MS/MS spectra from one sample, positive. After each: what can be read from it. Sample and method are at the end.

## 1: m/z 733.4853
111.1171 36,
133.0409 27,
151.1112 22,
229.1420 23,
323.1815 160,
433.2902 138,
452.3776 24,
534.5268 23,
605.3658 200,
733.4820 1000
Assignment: C40H70NaO10+; most likely C40H70O10 as [M+Na]+. No structure assigned. A better scan would help confirm this. (p = 0.83). It comes off at 11.2 min.
Fragment ions: 111.1171 C8H15+; 151.1112 C10H15O+; 229.1420 C12H21O4+; 323.1815 C16H28NaO5+; 433.2902 C24H42NaO5+; 605.3658 C32H54NaO9+ (C8H16O lost); 733.4820 C40H70NaO10+ precursor

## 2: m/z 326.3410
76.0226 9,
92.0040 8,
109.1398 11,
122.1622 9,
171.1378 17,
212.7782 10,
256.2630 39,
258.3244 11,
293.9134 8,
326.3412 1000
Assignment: Tentatively amylamine-C16:0, CCCCCCCCCCCCCCCC(=O)NCCCCC or a related isomer (C21H43NO, [M+H]+). It comes off at 11.2 min.

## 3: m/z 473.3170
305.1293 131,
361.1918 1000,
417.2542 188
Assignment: Tentative composition C29H46O3P+. Likely class: Benzene and substituted derivatives. (p = 0.72). It comes off at 11.2 min.
Fragment ions: 305.1293 C17H22O3P+ (C12H24 lost); 361.1918 C21H30O3P+ (C8H16 lost); 417.2542 C25H38O3P+ (C4H8 lost)
Possible structures for C29H45O3P [M+H]+ (probability): 0.30 CC(C)(C)c1ccc(OP(C)(=O)Oc2ccc(C(C)(C)C)cc2C(C)(C)C)c(C(C)(C)C)c1; 0.11 bis(2,4-ditert-butylphenyl) methyl phosphite, COP(Oc1ccc(C(C)(C)C)cc1C(C)(C)C)Oc1ccc(C(C)(C)C)cc1C(C)(C)C; 0.04 Cc1cc(C(C)(C)C)c(OP(O)Oc2ccc(C(C)(C)C)cc2C(C)(C)C)c(C(C)(C)C)c1; 0.03 Cc1cc(C(C)(C)C)cc(C(C)(C)C)c1OP(O)Oc1ccc(C(C)(C)C)cc1C(C)(C)C; 0.52 other

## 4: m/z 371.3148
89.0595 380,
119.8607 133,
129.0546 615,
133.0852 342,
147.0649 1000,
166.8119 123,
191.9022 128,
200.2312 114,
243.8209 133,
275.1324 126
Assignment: [M+H]+ of C22H42O4, probably Di(2-ethylhexyl) adipate, CCCCC(CC)COC(=O)CCCCC(=O)OCC(CC)CCCC. Likely class: Fatty Acyls. (p = 0.77). It comes off at 11.2 min.
Fragment ions: 129.0546 C6H9O3+; 147.0649 C6H11O4+
Possible structures for C22H42O4 [M+H]+ (probability): 0.77 Di(2-ethylhexyl) adipate, CCCCC(CC)COC(=O)CCCCC(=O)OCC(CC)CCCC; 0.23 other

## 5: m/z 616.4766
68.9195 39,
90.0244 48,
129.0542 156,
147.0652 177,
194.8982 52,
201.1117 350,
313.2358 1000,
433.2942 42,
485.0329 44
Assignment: C34H66NO8+; most likely C34H62O8 as [M+NH4]+. No structure assigned. (p = 0.88). It comes off at 11.3 min.
Fragment ions: 129.0542 C6H9O3+; 147.0652 C6H11O4+; 201.1117 C10H17O4+; 313.2358 C18H33O4+

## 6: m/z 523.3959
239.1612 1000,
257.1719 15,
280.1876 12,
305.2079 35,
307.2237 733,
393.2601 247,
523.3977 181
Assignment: Tentative composition C29H56NaO6+. (p = 0.66). It comes off at 11.4 min.
Fragment ions: 239.1612 C12H24NaO3+; 307.2237 C17H32NaO3+; 393.2601 C21H38NaO5+ (C8H18O lost); 523.3977 C29H56NaO6+ precursor

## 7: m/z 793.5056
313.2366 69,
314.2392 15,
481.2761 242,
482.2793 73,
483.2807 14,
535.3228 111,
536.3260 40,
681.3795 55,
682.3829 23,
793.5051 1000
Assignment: Tentative composition C42H74NaO12+. (p = 0.58). It comes off at 11.4 min.
Fragment ions: 313.2366 C18H33O4+; 481.2761 C24H42NaO8+; 535.3228 C28H48NaO8+; 681.3795 C34H58NaO12+ (C8H16 lost); 793.5051 C42H74NaO12+ precursor
Possible structures for C42H74O12 [M+Na]+ (probability): 0.11 CCCCC(CC)COC(=O)CCCCC(=O)OCC(C)COC(=O)CCCCC(=O)OCC(C)COC(=O)CCCCC(=O)OCC(CC)CCCC (in silico); 0.89 other

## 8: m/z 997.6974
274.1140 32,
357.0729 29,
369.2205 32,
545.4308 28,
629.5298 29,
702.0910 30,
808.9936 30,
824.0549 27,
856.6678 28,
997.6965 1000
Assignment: Tentative composition C50H102NaO17+. Another ion of the same compound would help confirm this. It comes off at 11.4 min.

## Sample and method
Source given for the study: environmental samples
Acquired on: LTQ Orbitrap Elite
Material: sea spray aerosol on filter
Dataset: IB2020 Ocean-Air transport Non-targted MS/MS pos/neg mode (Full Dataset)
